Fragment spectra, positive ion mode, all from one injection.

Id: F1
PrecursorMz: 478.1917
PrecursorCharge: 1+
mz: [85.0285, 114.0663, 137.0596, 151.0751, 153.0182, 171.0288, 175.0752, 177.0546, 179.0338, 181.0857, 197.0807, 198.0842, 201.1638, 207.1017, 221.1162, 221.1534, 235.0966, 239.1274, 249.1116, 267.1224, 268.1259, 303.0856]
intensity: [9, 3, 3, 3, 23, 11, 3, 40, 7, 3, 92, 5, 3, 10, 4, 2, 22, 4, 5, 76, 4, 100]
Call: Likely formula C20H28O12 ([M+NH4]+, ion C20H32NO12+). tR 3.0 min.
Peaks: m/z 85.0285 C4H5O2+ | m/z 153.0182 C7H5O4+ | m/z 171.0288 C7H7O5+ | m/z 177.0546 C10H9O3+ | m/z 179.0338 C9H7O4+ | m/z 197.0807 C10H13O4+ | m/z 207.1017 C12H15O3+ | m/z 235.0966 C13H15O4+ | m/z 239.1274 C13H19O4+ | m/z 249.1116 C14H17O4+ | m/z 267.1224 C14H19O5+

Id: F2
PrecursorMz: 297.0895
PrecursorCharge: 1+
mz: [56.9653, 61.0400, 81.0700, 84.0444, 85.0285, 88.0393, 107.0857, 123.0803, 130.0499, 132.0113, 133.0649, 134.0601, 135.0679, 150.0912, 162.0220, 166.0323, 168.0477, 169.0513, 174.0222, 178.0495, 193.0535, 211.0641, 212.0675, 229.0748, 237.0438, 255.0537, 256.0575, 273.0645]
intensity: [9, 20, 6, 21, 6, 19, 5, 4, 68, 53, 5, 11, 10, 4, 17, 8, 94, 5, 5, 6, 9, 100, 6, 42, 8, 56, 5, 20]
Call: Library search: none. Formula: undetermined. Neutral losses: C5H7NO3 to 168.0477. By mass alone: 130.0499 C5H8NO3+, 88.0393 C3H6NO2+, 85.0285 C4H5O2+, 84.0444 C4H6NO+, 81.0700 C6H9+. Commonly read as 84.0444 (glutamate or glutamine fragment), though other structures fit. tR 3.0 min.

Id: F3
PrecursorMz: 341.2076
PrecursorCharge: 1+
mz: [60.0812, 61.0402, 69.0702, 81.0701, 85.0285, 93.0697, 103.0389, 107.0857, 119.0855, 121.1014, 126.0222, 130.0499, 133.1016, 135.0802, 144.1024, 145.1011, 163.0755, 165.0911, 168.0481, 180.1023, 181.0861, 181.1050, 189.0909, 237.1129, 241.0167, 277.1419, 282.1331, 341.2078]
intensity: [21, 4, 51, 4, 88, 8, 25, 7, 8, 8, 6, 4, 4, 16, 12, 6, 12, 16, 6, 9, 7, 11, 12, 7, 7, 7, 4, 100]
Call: Ion formula probably C17H29N2O5+. This scan alone may not settle the call. tR 3.0 min.
Peaks: m/z 60.0812 C3H10N+ | m/z 69.0702 C5H9+ | m/z 81.0701 C6H9+ | m/z 85.0285 C4H5O2+ | m/z 93.0697 C7H9+ | m/z 103.0389 C4H7O3+ | m/z 107.0857 C8H11+ | m/z 119.0855 C9H11+ | m/z 121.1014 C9H13+ | m/z 130.0499 C5H8NO3+ | m/z 133.1016 C10H13+ | m/z 135.0802 C9H11O+ | m/z 144.1024 C7H14NO2+ | m/z 145.1011 C11H13+ | m/z 163.0755 C10H11O2+ | m/z 165.0911 C10H13O2+ | m/z 180.1023 C10H14NO2+ | m/z 181.0861 C10H13O3+ | m/z 237.1129 C13H17O4+ | m/z 282.1331 C14H20NO5+ loss of C3H9N | m/z 341.2078 C17H29N2O5+ precursor

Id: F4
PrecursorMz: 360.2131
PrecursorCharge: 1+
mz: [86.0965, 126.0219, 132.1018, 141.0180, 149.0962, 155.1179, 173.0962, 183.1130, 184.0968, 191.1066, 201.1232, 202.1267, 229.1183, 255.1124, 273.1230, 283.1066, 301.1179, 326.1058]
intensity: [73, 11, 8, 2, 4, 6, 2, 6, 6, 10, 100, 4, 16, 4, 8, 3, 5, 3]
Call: [M+H]+ of C16H29N3O6; a weak lead is Asp-Ile-Ile, CCC(C)C(NC(=O)C(NC(=O)C(N)CC(=O)O)C(C)CC)C(=O)O or something close to it. tR 2.9 min.
Peaks: m/z 86.0965 C5H12N+ | m/z 132.1018 C6H14NO2+ | m/z 149.0962 C10H13O+ | m/z 155.1179 C8H15N2O+ | m/z 183.1130 C9H15N2O2+ | m/z 184.0968 C9H14NO3+ | m/z 191.1066 C12H15O2+ | m/z 201.1232 C9H17N2O3+ | m/z 229.1183 C10H17N2O4+

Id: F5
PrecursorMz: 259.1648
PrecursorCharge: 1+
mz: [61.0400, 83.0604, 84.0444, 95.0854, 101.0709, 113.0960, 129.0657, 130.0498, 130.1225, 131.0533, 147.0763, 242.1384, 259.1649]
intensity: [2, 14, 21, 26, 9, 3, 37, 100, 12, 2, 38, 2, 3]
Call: [M+H]+ of C12H22N2O4; a weak lead is 4-methylhexanoylglutamine, CCC(C)CCC(=O)NC(CCC(N)=O)C(=O)O or something close to it. Class: Carboxylic acids and derivatives. tR 2.9 min.
Peaks: m/z 83.0604 C4H7N2+ | m/z 84.0444 C4H6NO+ | m/z 95.0854 C7H11+ | m/z 101.0709 C4H9N2O+ | m/z 129.0657 C5H9N2O2+ | m/z 130.0498 C5H8NO3+ | m/z 130.1225 C7H16NO+ | m/z 147.0763 C5H11N2O3+ | m/z 259.1649 C12H23N2O4+ precursor
Ranked candidates for C12H22N2O4 [M+H]+: Gln-C7:0, CCCCCCC(=O)NC(CCC(N)=O)C(=O)O (30%) | 4-methylhexanoylglutamine, CCC(C)CCC(=O)NC(CCC(N)=O)C(=O)O (14%) | CC(C)CCCC(=O)NC(CCC(N)=O)C(=O)O (in silico) (4%) | none of these (52%)

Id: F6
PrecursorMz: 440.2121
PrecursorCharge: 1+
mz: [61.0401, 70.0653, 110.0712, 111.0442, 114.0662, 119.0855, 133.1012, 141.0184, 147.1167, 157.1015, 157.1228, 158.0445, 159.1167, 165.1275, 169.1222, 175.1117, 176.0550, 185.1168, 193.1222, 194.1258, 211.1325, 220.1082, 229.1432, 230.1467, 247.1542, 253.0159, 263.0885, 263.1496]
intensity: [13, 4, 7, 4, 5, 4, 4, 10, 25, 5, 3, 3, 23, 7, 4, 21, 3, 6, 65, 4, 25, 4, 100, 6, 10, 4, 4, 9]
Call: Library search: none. Formula: undetermined. By mass alone: 165.1275 C11H17O+, 159.1167 C12H15+, 157.1015 C12H13+, 147.1167 C11H15+, 141.0184 C6H5O4+, 110.0712 C5H8N3+. tR 2.9 min.

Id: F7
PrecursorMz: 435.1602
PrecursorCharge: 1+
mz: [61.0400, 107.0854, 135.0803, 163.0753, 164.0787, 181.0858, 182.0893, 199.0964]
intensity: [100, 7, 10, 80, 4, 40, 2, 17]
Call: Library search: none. Candidate ion formulas, none certain: C17H27N2O11+ 0.75. The first would be C17H26N2O11 as [M+H]+. Under C17H27N2O11+: fragment formulas: 199.0964 C10H15O4+, 181.0858 C10H13O3+, 163.0753 C10H11O2+, 135.0803 C9H11O+, 107.0854 C8H11+. tR 2.9 min.

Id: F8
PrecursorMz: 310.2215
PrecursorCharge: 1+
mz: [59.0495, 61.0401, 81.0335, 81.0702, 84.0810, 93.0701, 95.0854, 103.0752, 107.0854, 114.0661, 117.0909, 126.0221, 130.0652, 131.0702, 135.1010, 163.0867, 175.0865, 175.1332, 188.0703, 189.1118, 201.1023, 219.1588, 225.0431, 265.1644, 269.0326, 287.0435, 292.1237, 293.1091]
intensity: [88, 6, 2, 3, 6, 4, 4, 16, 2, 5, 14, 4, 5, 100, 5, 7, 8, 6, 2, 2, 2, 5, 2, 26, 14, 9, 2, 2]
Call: Likely formula C14H28O6 ([M+NH4]+, ion C14H32NO6+). This scan alone may not settle the call. tR 2.9 min.
Peaks: m/z 59.0495 C3H7O+ | m/z 95.0854 C7H11+ | m/z 103.0752 C5H11O2+ | m/z 117.0909 C6H13O2+ | m/z 131.0702 C6H11O3+ | m/z 135.1010 C6H15O3+ | m/z 175.1332 C9H19O3+ | m/z 219.1588 C11H23O4+ loss of C3H9NO2 | m/z 265.1644 C12H25O6+ loss of C2H7N

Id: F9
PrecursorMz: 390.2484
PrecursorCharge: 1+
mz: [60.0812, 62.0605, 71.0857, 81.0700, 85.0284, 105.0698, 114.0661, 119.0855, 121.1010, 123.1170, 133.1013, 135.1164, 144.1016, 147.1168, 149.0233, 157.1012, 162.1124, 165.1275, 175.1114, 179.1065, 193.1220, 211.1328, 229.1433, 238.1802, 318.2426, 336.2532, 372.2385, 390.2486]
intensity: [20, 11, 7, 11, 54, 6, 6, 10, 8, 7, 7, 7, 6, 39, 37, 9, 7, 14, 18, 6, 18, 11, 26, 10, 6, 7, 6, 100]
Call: Likely formula C19H35NO7 ([M+H]+, ion C19H36NO7+). tR 2.9 min.
Peaks: m/z 60.0812 C3H10N+ | m/z 62.0605 C2H8NO+ | m/z 71.0857 C5H11+ | m/z 81.0700 C6H9+ | m/z 85.0284 C4H5O2+ | m/z 105.0698 C8H9+ | m/z 119.0855 C9H11+ | m/z 121.1010 C9H13+ | m/z 123.1170 C9H15+ | m/z 133.1013 C10H13+ | m/z 135.1164 C10H15+ | m/z 144.1016 C7H14NO2+ | m/z 147.1168 C11H15+ | m/z 149.0233 C8H5O3+ | m/z 157.1012 C12H13+ | m/z 162.1124 C7H16NO3+ | m/z 165.1275 C11H17O+ | m/z 175.1114 C12H15O+ | m/z 179.1065 C11H15O2+ | m/z 193.1220 C12H17O2+ | m/z 211.1328 C12H19O3+ | m/z 229.1433 C12H21O4+ | m/z 238.1802 C14H24NO2+ | m/z 372.2385 C19H34NO6+ loss of H2O | m/z 390.2486 C19H36NO7+ precursor

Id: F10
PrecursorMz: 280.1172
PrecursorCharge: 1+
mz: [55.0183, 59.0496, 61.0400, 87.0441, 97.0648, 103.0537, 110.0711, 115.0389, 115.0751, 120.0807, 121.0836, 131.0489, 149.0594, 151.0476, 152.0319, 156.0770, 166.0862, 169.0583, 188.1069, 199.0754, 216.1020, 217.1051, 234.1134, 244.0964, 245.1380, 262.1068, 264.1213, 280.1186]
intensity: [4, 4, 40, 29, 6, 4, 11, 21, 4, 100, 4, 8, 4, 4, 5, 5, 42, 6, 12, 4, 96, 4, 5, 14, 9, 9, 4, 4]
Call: [M+H]+ of C14H17NO5; best candidate, uncertain: 5-[[(1S)-1-carboxy-2-phenylethyl]amino]-5-oxopentanoic acid, O=C(O)CCCC(=O)NC(Cc1ccccc1)C(=O)O. Class: Carboxylic acids and derivatives. tR 2.9 min.
Peaks: m/z 59.0496 C3H7O+ | m/z 87.0441 C4H7O2+ | m/z 97.0648 C6H9O+ | m/z 115.0389 C5H7O3+ | m/z 115.0751 C6H11O2+ | m/z 120.0807 C8H10N+ | m/z 131.0489 C9H7O+ | m/z 166.0862 C9H12NO2+ | m/z 188.1069 C12H14NO+ loss of C2H4O4 | m/z 199.0754 C13H11O2+ loss of CH7NO3 | m/z 216.1020 C13H14NO2+ loss of CH2O2 + H2O | m/z 234.1134 C13H16NO3+ loss of CH2O2 | m/z 244.0964 C14H14NO3+ loss of 2 H2O | m/z 262.1068 C14H16NO4+ loss of H2O | m/z 280.1186 C14H18NO5+ precursor
Ranked candidates for C14H17NO5 [M+H]+: 5-[[(1S)-1-carboxy-2-phenylethyl]amino]-5-oxopentanoic acid, O=C(O)CCCC(=O)NC(Cc1ccccc1)C(=O)O (59%) | none of these (41%)

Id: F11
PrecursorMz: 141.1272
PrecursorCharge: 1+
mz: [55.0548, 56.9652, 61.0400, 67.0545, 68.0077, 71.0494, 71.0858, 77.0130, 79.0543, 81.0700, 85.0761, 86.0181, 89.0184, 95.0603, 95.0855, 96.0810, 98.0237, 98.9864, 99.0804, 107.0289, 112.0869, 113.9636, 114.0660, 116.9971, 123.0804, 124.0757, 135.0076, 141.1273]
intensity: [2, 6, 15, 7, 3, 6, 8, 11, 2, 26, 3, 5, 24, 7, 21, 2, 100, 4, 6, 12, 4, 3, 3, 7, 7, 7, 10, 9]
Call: Likely formula C9H16O ([M+H]+, ion C9H17O+). Much of the strong signal is not assigned to this ion. tR 2.9 min.

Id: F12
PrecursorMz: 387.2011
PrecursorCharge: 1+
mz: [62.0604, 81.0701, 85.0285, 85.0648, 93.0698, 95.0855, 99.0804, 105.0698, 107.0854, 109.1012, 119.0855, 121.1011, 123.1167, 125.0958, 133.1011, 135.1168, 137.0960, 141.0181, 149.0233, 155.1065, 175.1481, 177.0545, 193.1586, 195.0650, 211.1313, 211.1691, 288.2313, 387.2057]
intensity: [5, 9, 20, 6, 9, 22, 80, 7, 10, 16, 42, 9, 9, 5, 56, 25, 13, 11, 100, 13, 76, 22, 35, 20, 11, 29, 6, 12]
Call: Likely formula C19H30O8 ([M+H]+, ion C19H31O8+). tR 2.9 min.
Peaks: m/z 81.0701 C6H9+ | m/z 85.0285 C4H5O2+ | m/z 85.0648 C5H9O+ | m/z 93.0698 C7H9+ | m/z 95.0855 C7H11+ | m/z 99.0804 C6H11O+ | m/z 105.0698 C8H9+ | m/z 107.0854 C8H11+ | m/z 109.1012 C8H13+ | m/z 119.0855 C9H11+ | m/z 121.1011 C9H13+ | m/z 123.1167 C9H15+ | m/z 125.0958 C8H13O+ | m/z 133.1011 C10H13+ | m/z 135.1168 C10H15+ | m/z 137.0960 C9H13O+ | m/z 141.0181 C6H5O4+ | m/z 149.0233 C8H5O3+ | m/z 155.1065 C9H15O2+ | m/z 175.1481 C13H19+ | m/z 177.0545 C10H9O3+ | m/z 193.1586 C13H21O+ | m/z 195.0650 C10H11O4+ | m/z 211.1691 C13H23O2+ | m/z 387.2057 C19H31O8+ precursor

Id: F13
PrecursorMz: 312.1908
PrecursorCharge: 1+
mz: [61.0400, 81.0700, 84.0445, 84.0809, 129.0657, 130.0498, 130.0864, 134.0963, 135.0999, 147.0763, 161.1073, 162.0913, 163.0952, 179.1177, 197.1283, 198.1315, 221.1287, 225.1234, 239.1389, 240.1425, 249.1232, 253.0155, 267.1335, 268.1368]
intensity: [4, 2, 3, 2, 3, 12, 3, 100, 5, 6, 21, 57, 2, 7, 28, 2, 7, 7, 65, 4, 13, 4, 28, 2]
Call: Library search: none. Candidate ion formulas, none certain: C15H26N3O4+ 0.16. Neutral losses: C2H7N to 267.1335. By mass alone: 161.1073 C10H13N2+, 147.0763 C5H11N2O3+, 134.0963 C9H12N+, 130.0498 C5H8NO3+. tR 3.0 min.

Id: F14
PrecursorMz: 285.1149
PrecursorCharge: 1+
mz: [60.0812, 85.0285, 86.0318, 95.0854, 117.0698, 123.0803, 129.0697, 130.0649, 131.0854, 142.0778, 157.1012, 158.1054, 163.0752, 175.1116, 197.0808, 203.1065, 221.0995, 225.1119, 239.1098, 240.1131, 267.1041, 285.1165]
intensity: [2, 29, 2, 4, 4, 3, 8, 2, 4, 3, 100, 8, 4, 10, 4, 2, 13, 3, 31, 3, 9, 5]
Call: Likely formula C14H20O4S ([M+H]+, ion C14H21O4S+). tR 2.9 min.
Peaks: m/z 85.0285 C4H5O2+ | m/z 95.0854 C7H11+ | m/z 129.0697 C10H9+ | m/z 131.0854 C10H11+ | m/z 157.1012 C12H13+ | m/z 175.1116 C12H15O+ | m/z 197.0808 C10H13O4+ loss of C4H8S | m/z 221.0995 C13H17OS+ loss of CH2O2 + H2O | m/z 239.1098 C13H19O2S+ loss of CH2O2 | m/z 267.1041 C14H19O3S+ loss of H2O | m/z 285.1165 C14H21O4S+ precursor

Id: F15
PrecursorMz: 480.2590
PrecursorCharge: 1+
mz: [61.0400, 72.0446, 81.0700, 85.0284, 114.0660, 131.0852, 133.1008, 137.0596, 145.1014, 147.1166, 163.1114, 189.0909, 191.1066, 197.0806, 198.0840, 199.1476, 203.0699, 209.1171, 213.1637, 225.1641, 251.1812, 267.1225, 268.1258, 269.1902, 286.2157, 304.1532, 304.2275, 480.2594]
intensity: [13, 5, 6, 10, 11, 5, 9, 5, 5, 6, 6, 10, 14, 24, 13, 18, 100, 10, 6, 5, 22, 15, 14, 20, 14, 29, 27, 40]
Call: Likely formula C25H37NO8 ([M+H]+, ion C25H38NO8+). This scan alone may not settle the call. tR 2.9 min.
Peaks: m/z 72.0446 C3H6NO+ | m/z 81.0700 C6H9+ | m/z 85.0284 C4H5O2+ | m/z 131.0852 C10H11+ | m/z 133.1008 C10H13+ | m/z 137.0596 C8H9O2+ | m/z 145.1014 C11H13+ | m/z 147.1166 C11H15+ | m/z 163.1114 C11H15O+ | m/z 189.0909 C12H13O2+ | m/z 191.1066 C12H15O2+ | m/z 197.0806 C10H13O4+ | m/z 199.1476 C15H19+ | m/z 203.0699 C12H11O3+ | m/z 209.1171 C12H17O3+ | m/z 213.1637 C16H21+ | m/z 225.1641 C17H21+ | m/z 267.1225 C14H19O5+ | m/z 269.1902 C19H25O+ | m/z 286.2157 C19H28NO+ | m/z 304.1532 C17H22NO4+ | m/z 304.2275 C19H30NO2+ | m/z 480.2594 C25H38NO8+ precursor

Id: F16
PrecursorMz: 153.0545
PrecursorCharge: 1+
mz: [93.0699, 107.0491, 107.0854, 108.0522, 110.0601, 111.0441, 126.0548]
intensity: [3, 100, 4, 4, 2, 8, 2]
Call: Likely formula C8H8O3 ([M+H]+, ion C8H9O3+). tR 2.9 min.
Peaks: m/z 107.0491 C7H7O+ loss of CH2O2 | m/z 111.0441 C6H7O2+ loss of C2H2O
Ranked candidates for C8H8O3 [M+H]+: 4-hydroxyphenylacetic acid, O=C(O)Cc1ccc(O)cc1 (23%) | 3-Hydroxyphenylacetic acid, O=C(O)Cc1cccc(O)c1 (7%) | 2,4'-dihydroxyacetophenone, O=C(CO)c1ccc(O)cc1 (4%) | none of these (66%)

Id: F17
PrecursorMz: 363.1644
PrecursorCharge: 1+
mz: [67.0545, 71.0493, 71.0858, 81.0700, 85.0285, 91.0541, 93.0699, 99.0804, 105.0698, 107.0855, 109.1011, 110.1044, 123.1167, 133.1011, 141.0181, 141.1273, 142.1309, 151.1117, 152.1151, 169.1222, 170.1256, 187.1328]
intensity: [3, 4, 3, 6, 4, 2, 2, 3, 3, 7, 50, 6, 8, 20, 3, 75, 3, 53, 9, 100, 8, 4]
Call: Likely formula C16H26O9 ([M+H]+, ion C16H27O9+). tR 2.9 min.
Peaks: m/z 81.0700 C6H9+ | m/z 85.0285 C4H5O2+ | m/z 107.0855 C8H11+ | m/z 109.1011 C8H13+ | m/z 123.1167 C9H15+ | m/z 133.1011 C10H13+ | m/z 141.1273 C9H17O+ | m/z 151.1117 C10H15O+ | m/z 169.1222 C10H17O2+ | m/z 187.1328 C10H19O3+

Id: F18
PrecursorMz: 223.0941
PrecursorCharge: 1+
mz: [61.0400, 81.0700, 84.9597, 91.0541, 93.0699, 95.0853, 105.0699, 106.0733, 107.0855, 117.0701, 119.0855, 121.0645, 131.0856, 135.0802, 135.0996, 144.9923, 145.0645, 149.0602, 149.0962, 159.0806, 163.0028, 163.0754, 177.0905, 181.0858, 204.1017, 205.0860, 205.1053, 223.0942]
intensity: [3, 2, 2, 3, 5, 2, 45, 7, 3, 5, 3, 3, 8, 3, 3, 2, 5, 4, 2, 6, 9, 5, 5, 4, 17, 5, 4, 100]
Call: Likely formula C10H16O4 ([M+Na]+, ion C10H16NaO4+). Another ion of the same compound would help confirm this. tR 3.0 min.
Peaks: m/z 81.0700 C6H9+ | m/z 91.0541 C7H7+ | m/z 93.0699 C7H9+ | m/z 95.0853 C7H11+ | m/z 105.0699 C8H9+ | m/z 107.0855 C8H11+ | m/z 117.0701 C9H9+ | m/z 119.0855 C9H11+ | m/z 121.0645 C8H9O+ | m/z 131.0856 C10H11+ loss of H5NaO4 | m/z 135.0802 C9H11O+ loss of CH5NaO3 | m/z 145.0645 C10H9O+ loss of H7NaO3 | m/z 149.0602 C9H9O2+ loss of CH7NaO2 | m/z 149.0962 C10H13O+ loss of H3NaO3 | m/z 163.0754 C10H11O2+ loss of H5NaO2 | m/z 181.0858 C10H13O3+ loss of H3NaO | m/z 223.0942 C10H16NaO4+ precursor

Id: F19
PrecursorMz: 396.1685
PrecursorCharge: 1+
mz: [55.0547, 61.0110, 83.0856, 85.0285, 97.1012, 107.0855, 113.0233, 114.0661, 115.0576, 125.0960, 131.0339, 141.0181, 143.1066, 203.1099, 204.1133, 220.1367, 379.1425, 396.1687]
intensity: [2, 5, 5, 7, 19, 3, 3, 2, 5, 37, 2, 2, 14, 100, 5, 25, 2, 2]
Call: Ion formula probably C16H30NO8S+. tR 3.0 min.
Peaks: m/z 61.0110 C2H5S+ | m/z 83.0856 C6H11+ | m/z 85.0285 C4H5O2+ | m/z 97.1012 C7H13+ | m/z 115.0576 C6H11S+ | m/z 125.0960 C8H13O+ | m/z 143.1066 C8H15O2+ | m/z 203.1099 C10H19O2S+ | m/z 220.1367 C10H22NO2S+ | m/z 396.1687 C16H30NO8S+ precursor

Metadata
Organism or sample type: Homo sapiens
MS platform: Q Exactive
Preparation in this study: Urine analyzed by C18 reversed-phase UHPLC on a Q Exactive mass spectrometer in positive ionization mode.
Method: C18 RP-UHPLC positive mode, Q Exactive
Material: urine
Clinical group: healthy
Title: SEED Grants - - Urine
